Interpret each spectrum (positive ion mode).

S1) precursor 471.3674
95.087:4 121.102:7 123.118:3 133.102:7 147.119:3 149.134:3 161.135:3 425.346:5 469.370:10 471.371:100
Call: Fragments with one fitting formula: 133.102 C10H13+, 95.087 C7H11+. No confident formula. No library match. RT 8.5 min.

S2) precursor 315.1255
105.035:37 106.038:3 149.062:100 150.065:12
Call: Best ion formula, uncertain: C18H19O5+. This scan alone may not settle the call. Much of the strong signal is not assigned to this ion. RT 8.5 min.

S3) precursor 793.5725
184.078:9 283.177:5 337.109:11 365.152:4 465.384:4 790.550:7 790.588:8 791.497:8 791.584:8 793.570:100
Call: Best ion formula, uncertain: C44H83NaO8P+. This ion alone may not settle the call. RT 8.7 min.

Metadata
Species: Homo sapiens
Mass spectrometer: maXis
Preparation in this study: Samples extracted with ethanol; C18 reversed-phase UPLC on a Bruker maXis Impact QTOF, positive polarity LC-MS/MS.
Material: oral cavity swab
Method: C18 RP-UPLC maXis Impact positive mode
Clinical group: healthy late preterm infant
